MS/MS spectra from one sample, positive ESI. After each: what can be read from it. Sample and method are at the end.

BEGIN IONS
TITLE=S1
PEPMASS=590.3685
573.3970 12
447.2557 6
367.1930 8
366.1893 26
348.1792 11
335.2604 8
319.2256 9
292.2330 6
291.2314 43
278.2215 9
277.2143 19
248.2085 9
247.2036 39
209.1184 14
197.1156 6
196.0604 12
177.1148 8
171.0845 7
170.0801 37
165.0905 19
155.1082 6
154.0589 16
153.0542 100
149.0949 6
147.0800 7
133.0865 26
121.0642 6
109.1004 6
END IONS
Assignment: Small ions: 133.0865 C6H13O3+, 109.1004 C8H13+. Often a marker: 133.0865 (polyethylene glycol unit); isomers are possible. Retention 380 s.

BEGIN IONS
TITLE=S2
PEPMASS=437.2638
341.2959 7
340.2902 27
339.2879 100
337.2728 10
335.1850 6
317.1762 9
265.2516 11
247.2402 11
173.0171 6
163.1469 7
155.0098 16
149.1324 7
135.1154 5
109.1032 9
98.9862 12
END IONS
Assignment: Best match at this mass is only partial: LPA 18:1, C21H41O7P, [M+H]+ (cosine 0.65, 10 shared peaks). Losses from the precursor: H3PO4 to 339.2879. Small ions: 149.1324 C11H17+. Retention 384 s.

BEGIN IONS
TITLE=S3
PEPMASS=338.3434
338.3411 100 C22H44NO+ (precursor)
321.3146 50 C22H41O+ (loss of NH3)
304.3068 11
303.3033 37 C22H39+ (loss of H2O + NH3)
191.1787 10
184.1703 10 C11H22NO+
177.1632 11 C13H21+
170.1534 11 C10H20NO+
163.1483 24 C12H19+
156.1376 14 C9H18NO+
153.1273 18 C10H17O+
149.1325 38 C11H17+
142.1219 21 C8H16NO+
139.1120 22 C9H15O+
135.1174 53 C10H15+
128.1071 18 C7H14NO+
125.0976 21
121.1020 29 C9H13+
114.0919 25 C6H12NO+
111.1184 21
111.0815 22
109.1028 20
107.0869 19
100.0775 17
97.1030 20
97.0663 19
95.0869 18
93.0711 10
END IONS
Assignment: Probably FA 22:1 amide, C22H43NO, as [M+H]+. Retention 517 s.

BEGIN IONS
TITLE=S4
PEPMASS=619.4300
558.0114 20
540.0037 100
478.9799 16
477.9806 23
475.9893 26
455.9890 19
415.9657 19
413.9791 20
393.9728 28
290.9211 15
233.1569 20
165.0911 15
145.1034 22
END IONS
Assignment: Ion formula probably C40H59O5+. This scan alone may not settle the call. Some main peaks are unassigned, so the spectrum may be mixed. Retention 432 s.

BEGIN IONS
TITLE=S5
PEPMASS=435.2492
339.2766 6
338.2758 21
337.2724 100 C21H37O3+ (loss of H3PO4)
264.2389 5
263.2357 12 C18H31O+
245.2240 8
173.0230 10
155.0102 16 C3H8O5P+
123.1173 5 C9H15+
119.0858 5 C9H11+
109.1034 11
98.9856 11
95.0864 5 C7H11+
END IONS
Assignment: A weak lead: LPA 18:2, C21H39O7P, [M+H]+. Retention 356 s.

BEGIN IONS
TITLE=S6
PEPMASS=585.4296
223.1466 13
221.1523 35 C14H21O2+
211.1478 11 C16H19+
209.1327 19 C16H17+
201.1624 18
197.1311 21
187.1472 11 C14H19+
185.1313 13
183.1165 21 C14H15+
175.1474 23 C13H19+
173.1320 21 C13H17+
171.1165 18 C13H15+
169.1000 13
165.0885 9
159.1165 26 C12H15+
157.1015 33 C12H13+
147.1166 10 C11H15+
145.1007 43 C11H13+
143.0857 14 C11H11+
135.1179 16
133.1022 22 C10H13+
131.0869 13
121.1022 15 C9H13+
119.0861 29 C9H11+
110.1054 13
109.1026 100
107.0863 16 C8H11+
105.0716 15
END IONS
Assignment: Ion formula C40H57O3+; adduct and structure open. Class: Prenol lipids. Retention 476 s.

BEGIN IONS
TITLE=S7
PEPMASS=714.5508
534.4852 6 C34H64NO3+
517.4789 4
516.4776 13 C34H62NO2+
280.2633 8 C18H34NO+
272.2579 4 C16H34NO2+
263.2554 19
262.2522 100 C18H32N+
250.2520 13 C17H32N+
245.2248 5
233.2240 5
END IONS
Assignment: A weak lead: HexCer 34:2;O3, C40H75NO9, [M+H]+. Retention 522 s.

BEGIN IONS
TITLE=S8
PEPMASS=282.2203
282.2205 100 C20H28N+ (precursor)
212.1397 2
211.1345 9 C15H17N+•
210.1273 6 C15H16N+ (loss of C5H12)
170.0960 2 C12H12N+
135.0999 4
134.0971 30 C9H12N+
END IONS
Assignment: [M+H]+ of C20H27N; best candidate, uncertain: N-phenyl-4-(2,4,4-trimethylpentan-2-yl)aniline, CC(C)(C)CC(C)(C)c1ccc(Nc2ccccc2)cc1. Class: Benzene and substituted derivatives. Retention 454 s.
Possible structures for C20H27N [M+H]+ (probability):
  N-phenyl-4-(2,4,4-trimethylpentan-2-yl)aniline, CC(C)(C)CC(C)(C)c1ccc(Nc2ccccc2)cc1: 57%
  DBDPA, CC(C)(C)c1ccc(Nc2ccc(C(C)(C)C)cc2)cc1: 10%
  4-(2-methylheptan-2-yl)-N-phenylaniline, CCCCCC(C)(C)c1ccc(Nc2ccccc2)cc1: 6%
  other: 27%

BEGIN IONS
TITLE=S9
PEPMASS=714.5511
534.4867 13 C34H64NO3+
517.4804 7 C31H65O5+
516.4755 14 C34H62NO2+
504.4752 5 C33H62NO2+
280.2627 13 C18H34NO+
272.2567 4 C16H34NO2+
264.2611 4
263.2553 17
262.2517 100 C18H32N+
250.2513 12
245.2266 5 C18H29+
233.2248 5
END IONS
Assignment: A weak lead: HexCer 34:2;O3, C40H75NO9, [M+H]+. Retention 524 s.

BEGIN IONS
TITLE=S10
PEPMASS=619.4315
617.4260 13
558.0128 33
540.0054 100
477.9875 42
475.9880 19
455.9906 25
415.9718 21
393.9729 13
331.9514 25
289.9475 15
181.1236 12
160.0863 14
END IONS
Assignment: Ion formula C40H59O5+; adduct and structure open. This scan alone may not settle the call. Some main peaks are unassigned, so the spectrum may be mixed. Retention 449 s.

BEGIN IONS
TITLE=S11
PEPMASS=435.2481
339.2810 5
338.2755 27
337.2731 100 C21H37O3+ (loss of H3PO4)
263.2358 16 C18H31O+
245.2236 6
173.0195 10
155.0094 19 C3H8O5P+
123.1164 6 C9H15+
121.0983 5
109.1018 8 C8H13+
98.9854 9
END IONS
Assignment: A weak lead: LPA 18:2, C21H39O7P, [M+H]+. Retention 354 s.

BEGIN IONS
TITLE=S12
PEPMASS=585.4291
223.1463 12
221.1515 38
211.1467 11
209.1308 22
207.1167 11 C16H15+
201.1632 13 C15H21+
199.1470 15 C15H19+
197.1311 27
187.1476 11 C14H19+
185.1311 16
183.1168 17 C14H15+
175.1475 26 C13H19+
173.1327 24 C13H17+
171.1158 19 C13H15+
169.1007 15 C13H13+
159.1166 29 C12H15+
157.1008 26 C12H13+
147.1161 13 C11H15+
145.1007 34 C11H13+
143.0851 13 C11H11+
135.1169 14 C10H15+
133.1020 29 C10H13+
131.0847 15 C10H11+
121.1015 16 C9H13+
119.0865 32 C9H11+
110.1061 11
109.1023 100
107.0873 16
END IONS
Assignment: Ion formula C40H57O3+; adduct and structure open. Class: Prenol lipids. Retention 477 s.

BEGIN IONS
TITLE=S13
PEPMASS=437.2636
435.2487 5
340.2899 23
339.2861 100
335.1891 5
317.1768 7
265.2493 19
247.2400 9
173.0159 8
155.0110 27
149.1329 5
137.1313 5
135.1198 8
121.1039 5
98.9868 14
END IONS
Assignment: Ion formula probably C21H42O7P+. This scan alone may not settle the call. Retention 386 s.

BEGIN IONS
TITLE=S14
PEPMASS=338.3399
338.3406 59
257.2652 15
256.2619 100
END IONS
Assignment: Ion formula C22H44NO+; adduct and structure open. This scan alone may not settle the call. Retention 502 s.

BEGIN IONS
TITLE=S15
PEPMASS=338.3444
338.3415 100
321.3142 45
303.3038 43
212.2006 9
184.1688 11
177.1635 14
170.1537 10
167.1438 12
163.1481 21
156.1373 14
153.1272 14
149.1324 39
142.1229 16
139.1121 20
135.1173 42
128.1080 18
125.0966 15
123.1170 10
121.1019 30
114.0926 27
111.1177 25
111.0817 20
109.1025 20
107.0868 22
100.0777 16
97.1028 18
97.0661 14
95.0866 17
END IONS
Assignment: Small ions: 167.1438 C11H19O+, 135.1173 C10H15+, 128.1080 C7H14NO+, 125.0966 C8H13O+, 123.1170 C9H15+, 121.1019 C9H13+, 111.1177 C8H15+. Retention 516 s.

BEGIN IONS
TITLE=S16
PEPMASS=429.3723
429.3739 35 C29H49O2+ (precursor)
427.2989 6
359.2867 7
275.1920 5
261.1805 6
247.1686 11 C16H23O2+
219.1365 10
217.1890 4
215.1460 5
205.1214 20 C13H17O2+
201.1281 6 C14H17O+
192.1102 6
191.1068 18 C12H15O2+
177.1325 6
177.0899 9
175.1127 5 C12H15O+
173.0960 4 C12H13O+
166.0924 17
165.0911 100 C10H13O2+
164.0830 9
163.1132 20
150.1006 4
149.0974 11
137.0946 6
END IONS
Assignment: Ion formula C29H49O2+; adduct and structure open. Class: Prenol lipids. This scan alone may not settle the call. Retention 592 s.
Possible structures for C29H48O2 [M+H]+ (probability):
  C=C(C)CCCC(C)CCCC(C)CCCC1(C)CCc2c(C)c(O)c(C)c(C)c2O1: 30%
  C=C(C)C(CCC(C)CCCC(C)C)CCC1(C)CCc2c(C)c(O)c(C)c(C)c2O1: 3%
  other: 67%

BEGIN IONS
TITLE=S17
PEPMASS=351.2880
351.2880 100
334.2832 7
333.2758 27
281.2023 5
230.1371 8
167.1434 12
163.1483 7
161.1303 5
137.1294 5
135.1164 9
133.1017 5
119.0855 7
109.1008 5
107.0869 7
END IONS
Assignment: Ion formula C22H39O3+; adduct and structure open. This scan alone may not settle the call. Retention 478 s.

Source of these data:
Organism: Capsicum annuum
Mass spectrometer: maXis
Material: fruit
Method: maXis QTOF, C18, positive mode
Data set: 3D Nightshade MaXis
Keywords: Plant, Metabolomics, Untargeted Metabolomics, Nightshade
